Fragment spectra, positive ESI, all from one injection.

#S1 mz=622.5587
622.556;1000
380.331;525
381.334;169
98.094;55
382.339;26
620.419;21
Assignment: Tentative formulas, best first: C42H72NO2+ 0.58. Under C42H72NO2+: peaks explained: 380.331 C27H42N+, 98.094 C6H12N+. Elutes at 28.1 min.

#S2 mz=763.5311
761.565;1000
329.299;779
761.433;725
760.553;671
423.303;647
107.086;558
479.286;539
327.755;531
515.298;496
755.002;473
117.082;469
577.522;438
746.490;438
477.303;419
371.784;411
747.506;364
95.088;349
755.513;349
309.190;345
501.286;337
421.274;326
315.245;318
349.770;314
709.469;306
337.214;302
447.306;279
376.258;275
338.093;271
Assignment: By mass alone: 107.086 C8H11+. Elutes at 28.0 min.

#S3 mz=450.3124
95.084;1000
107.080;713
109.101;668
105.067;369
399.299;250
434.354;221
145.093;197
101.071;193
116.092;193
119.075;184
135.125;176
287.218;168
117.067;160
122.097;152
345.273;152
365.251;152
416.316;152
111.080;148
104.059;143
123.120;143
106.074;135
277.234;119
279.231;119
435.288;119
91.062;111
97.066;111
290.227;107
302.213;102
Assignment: By mass alone: 122.097 C8H12N+, 109.101 C8H13+, 107.080 C3H11N2O2+, 101.071 C4H9N2O+. Elutes at 27.2 min.

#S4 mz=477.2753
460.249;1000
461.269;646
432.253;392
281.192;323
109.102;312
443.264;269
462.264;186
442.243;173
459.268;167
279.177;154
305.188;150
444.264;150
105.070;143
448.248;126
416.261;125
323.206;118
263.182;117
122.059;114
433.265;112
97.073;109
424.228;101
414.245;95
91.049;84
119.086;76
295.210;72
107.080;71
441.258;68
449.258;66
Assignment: Mass differences fit NH3 to 460.249, CH3NO to 432.253. By mass alone: 109.102 C8H13+, 107.080 C3H11N2O2+, 105.070 C8H9+. Elutes at 28.2 min.

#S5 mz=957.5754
480.293;1000 C26H42NO7+
479.292;879
481.296;292
462.278;53
281.189;42 C20H25O+
482.298;42
461.281;39
444.267;28
501.279;23
443.269;21
295.201;21
Assignment: Ion C58H77N4O8+, likely [2M+H]+ of C29H38N2O4; structure open. Another ion of the same compound would help confirm this. (p = 0.73). Elutes at 26.9 min.

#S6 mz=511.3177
479.290;1000 C29H39N2O4+ loss of CH4O
480.295;230
461.279;225 C29H37N2O3+ loss of CH6O2
281.189;186 C20H25O+
491.293;166
443.264;133
444.260;132
492.297;85
109.101;78 C8H13+
305.189;70 C22H25O+
263.177;62
462.281;62
481.298;56
279.174;56 C20H23O+
323.197;50
463.296;49 C29H39N2O3+ loss of CH4O2
426.243;42 C29H32NO2+ loss of CH11NO3
511.322;36
493.281;35
437.295;32
282.193;30
425.253;29
433.275;29
121.092;24
91.050;24
107.083;20
445.277;20
Assignment: Ion formula probably C30H43N2O5+. (p = 0.51). Elutes at 26.5 min.

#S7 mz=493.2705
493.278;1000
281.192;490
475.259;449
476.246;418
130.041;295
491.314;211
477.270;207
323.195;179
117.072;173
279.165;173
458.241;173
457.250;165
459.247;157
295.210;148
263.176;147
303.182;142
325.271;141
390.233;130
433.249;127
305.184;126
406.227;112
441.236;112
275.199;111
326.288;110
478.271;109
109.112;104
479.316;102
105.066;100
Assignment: Mass differences fit H2O to 475.259, 2 H2O to 457.250, C2H4O2 to 433.249. Elutes at 27.1 min.

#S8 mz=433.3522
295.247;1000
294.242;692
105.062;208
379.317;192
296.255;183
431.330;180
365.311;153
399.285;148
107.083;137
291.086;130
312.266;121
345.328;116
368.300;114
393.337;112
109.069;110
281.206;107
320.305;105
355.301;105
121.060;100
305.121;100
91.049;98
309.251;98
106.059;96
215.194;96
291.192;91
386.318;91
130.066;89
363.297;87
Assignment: Mass differences fit 3 H2O to 379.317, C6H6 to 355.301. Elutes at 27.0 min.

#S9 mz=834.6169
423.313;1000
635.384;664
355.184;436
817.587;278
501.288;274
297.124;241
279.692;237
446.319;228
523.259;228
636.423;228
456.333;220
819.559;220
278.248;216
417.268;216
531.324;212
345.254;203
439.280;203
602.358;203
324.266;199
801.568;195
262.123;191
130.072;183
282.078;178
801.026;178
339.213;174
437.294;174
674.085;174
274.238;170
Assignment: Mass differences fit NH3 to 817.587. Elutes at 27.7 min.

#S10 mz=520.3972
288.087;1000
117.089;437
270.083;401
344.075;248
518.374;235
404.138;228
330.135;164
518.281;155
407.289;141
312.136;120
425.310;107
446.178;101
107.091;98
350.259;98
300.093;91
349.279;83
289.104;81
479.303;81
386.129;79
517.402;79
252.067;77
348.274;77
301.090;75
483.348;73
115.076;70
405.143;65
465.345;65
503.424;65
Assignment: By mass alone: 115.076 C6H11O2+. Elutes at 27.8 min.

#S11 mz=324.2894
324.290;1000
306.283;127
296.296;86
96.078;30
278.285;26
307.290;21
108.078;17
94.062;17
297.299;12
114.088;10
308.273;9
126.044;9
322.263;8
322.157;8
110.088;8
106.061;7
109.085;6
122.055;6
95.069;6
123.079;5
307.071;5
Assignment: Ion formula probably C20H38NO2+. Elutes at 28.1 min.

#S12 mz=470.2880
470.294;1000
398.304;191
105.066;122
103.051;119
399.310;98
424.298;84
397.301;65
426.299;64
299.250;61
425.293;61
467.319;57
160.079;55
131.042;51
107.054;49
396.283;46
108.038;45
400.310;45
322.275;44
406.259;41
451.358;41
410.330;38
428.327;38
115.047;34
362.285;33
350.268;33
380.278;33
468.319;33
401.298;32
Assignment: Mass differences fit CO2 to 426.299, C2H2O3 to 396.283. Elutes at 27.9 min.

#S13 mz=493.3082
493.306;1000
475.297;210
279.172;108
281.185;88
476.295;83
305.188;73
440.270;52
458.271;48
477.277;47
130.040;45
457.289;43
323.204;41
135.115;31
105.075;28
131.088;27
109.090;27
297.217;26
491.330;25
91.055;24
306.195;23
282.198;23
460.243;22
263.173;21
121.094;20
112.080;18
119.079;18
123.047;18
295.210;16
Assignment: Mass differences fit H2O to 475.297, H2O + NH3 to 458.271. By mass alone: 119.079 C4H11N2O2+. Tentative formulas, best first: C27H45N2O4S+ 0.12. Elutes at 27.6 min.

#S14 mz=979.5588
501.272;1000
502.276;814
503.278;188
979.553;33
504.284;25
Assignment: Ion C58H76N4NaO8+, likely [2M+Na]+ of C29H38N2O4; structure open. Another ion of the same compound would help confirm this. (p = 0.77). Elutes at 26.9 min.

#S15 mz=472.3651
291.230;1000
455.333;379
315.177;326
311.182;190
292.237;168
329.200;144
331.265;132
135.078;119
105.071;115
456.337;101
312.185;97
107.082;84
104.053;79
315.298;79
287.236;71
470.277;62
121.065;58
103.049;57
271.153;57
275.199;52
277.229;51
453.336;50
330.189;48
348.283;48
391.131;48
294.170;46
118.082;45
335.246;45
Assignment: Ion C26H50NO6+, likely [M+NH4]+ of C26H46O6; structure open. Much of the strong signal is not assigned to this ion. Elutes at 27.1 min.

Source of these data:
Species: Bacillus subtilis
Instrument: micrOTOF-Q II
Sample metadata: method: C18 reverse phase, ESI positive, micrOTOF-Q II; insecticidal activity class: C; extract: ethyl acetate; material: bacterial culture extract; medium: A1 liquid medium
Study: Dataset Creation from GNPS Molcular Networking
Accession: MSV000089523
